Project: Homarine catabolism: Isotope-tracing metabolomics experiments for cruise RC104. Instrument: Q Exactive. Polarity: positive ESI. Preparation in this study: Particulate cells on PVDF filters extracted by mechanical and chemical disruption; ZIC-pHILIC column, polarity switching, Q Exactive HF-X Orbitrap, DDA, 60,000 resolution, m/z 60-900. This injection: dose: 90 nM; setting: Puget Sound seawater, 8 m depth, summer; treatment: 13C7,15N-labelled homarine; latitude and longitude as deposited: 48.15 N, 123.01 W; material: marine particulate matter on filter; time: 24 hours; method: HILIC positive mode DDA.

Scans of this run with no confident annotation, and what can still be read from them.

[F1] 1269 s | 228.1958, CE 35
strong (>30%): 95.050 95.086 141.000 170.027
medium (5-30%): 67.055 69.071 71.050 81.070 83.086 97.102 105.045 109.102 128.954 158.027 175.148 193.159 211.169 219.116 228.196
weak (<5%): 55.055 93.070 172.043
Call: The ion is C13H26NO2+. The spectrum may be mixed.

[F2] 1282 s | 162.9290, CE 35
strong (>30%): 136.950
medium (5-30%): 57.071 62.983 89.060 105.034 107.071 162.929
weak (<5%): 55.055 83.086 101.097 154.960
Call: No confident formula. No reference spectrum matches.

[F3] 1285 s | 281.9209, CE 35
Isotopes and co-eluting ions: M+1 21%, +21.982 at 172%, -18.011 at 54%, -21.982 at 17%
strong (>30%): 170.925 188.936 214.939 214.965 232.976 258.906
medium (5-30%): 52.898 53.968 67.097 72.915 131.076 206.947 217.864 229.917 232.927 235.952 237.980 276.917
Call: Likely inorganic or metal-containing ion.

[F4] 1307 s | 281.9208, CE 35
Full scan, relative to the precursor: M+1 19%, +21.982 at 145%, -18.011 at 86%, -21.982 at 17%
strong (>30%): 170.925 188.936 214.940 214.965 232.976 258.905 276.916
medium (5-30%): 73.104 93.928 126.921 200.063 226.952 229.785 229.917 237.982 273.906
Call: Likely inorganic or metal-containing ion.

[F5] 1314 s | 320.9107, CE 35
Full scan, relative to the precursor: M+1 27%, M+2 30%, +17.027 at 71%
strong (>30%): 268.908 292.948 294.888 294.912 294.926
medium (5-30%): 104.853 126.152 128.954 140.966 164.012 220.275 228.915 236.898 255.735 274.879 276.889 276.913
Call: Likely inorganic or metal-containing ion.

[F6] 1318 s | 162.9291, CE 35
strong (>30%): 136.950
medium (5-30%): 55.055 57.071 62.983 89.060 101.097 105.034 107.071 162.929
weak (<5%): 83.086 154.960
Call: No confident formula. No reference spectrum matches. The spectrum may be mixed.

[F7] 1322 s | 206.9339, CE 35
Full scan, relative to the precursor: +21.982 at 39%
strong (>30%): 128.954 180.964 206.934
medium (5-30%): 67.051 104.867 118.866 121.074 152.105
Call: Likely inorganic or metal-containing ion.

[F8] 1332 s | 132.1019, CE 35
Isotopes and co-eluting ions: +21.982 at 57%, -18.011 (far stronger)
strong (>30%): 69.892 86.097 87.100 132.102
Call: Likely formula C6H13NO2 ([M+H]+, ion C6H14NO2+).

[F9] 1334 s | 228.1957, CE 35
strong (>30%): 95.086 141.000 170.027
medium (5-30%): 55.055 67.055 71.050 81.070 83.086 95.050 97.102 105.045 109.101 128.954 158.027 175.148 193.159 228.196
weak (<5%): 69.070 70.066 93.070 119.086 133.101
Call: The ion is C13H26NO2+. The spectrum may be mixed.

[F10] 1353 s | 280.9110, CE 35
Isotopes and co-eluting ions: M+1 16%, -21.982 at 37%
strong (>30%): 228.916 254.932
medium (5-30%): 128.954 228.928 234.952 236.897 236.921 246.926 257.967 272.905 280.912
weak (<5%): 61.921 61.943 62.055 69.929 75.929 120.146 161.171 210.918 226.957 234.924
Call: Likely inorganic or metal-containing ion.

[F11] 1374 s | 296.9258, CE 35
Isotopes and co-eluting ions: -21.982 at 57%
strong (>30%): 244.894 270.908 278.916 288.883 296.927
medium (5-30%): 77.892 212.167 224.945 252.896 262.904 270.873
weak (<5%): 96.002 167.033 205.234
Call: Likely inorganic or metal-containing ion.

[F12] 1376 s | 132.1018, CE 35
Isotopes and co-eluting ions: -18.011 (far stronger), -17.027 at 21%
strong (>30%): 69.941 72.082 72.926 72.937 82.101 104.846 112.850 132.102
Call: Ion formula probably C6H14NO2+. Much of the strong signal is not assigned to this ion.

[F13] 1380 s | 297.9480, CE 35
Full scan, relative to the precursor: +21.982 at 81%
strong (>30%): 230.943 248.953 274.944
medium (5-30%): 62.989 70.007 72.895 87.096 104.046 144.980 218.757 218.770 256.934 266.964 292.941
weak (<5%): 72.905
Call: Likely inorganic or metal-containing ion.

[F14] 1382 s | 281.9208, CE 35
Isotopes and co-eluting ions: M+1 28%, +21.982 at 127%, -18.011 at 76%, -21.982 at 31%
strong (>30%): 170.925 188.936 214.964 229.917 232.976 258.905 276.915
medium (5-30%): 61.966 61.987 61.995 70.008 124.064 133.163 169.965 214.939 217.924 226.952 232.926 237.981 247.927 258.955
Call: Likely inorganic or metal-containing ion.

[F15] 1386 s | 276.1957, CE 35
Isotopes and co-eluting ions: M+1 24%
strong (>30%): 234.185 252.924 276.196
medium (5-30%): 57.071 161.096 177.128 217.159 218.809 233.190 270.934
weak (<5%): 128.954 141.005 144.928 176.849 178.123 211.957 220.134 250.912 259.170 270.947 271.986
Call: Ion formula probably C17H26NO2+.
Annotated peaks: 57.071 C4H9+ | 161.096 C11H13O+ | 177.128 C12H17O+ loss of C5H9NO | 178.123 C11H16NO+ loss of C6H10O | 217.159 C15H21O+ loss of C2H5NO | 220.134 C13H18NO2+ loss of C4H8 | 233.190 C16H25O+ loss of HNCO | 234.185 C15H24NO+ loss of C2H2O | 276.196 C17H26NO2+ (precursor)

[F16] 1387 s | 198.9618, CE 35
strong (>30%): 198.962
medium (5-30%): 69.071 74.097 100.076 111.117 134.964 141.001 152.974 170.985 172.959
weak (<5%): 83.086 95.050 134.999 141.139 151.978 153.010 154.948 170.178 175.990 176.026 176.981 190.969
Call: No confident formula. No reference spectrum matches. The spectrum may be mixed.

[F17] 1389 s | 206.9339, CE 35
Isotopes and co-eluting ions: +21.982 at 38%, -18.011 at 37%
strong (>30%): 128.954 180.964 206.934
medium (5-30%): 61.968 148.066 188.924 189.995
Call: Likely inorganic or metal-containing ion.

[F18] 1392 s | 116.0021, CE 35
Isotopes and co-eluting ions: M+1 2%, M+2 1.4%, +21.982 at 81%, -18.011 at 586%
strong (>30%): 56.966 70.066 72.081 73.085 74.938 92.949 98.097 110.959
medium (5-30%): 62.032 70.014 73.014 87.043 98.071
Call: No confident formula. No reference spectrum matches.

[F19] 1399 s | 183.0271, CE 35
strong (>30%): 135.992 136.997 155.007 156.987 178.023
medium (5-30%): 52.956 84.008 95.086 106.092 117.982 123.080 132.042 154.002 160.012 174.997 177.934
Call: No confident formula. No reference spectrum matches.

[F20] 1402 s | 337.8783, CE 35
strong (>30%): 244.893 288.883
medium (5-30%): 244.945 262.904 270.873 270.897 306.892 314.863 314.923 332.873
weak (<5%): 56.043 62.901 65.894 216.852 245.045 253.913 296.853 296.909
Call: Likely inorganic or metal-containing ion.

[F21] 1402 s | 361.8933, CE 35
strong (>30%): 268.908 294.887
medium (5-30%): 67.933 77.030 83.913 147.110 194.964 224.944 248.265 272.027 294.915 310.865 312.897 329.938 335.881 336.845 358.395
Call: Likely inorganic or metal-containing ion. The spectrum may be mixed.

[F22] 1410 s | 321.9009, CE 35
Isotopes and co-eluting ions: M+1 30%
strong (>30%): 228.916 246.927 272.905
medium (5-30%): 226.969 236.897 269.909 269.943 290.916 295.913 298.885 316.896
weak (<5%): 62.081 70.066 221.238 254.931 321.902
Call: Likely inorganic or metal-containing ion.
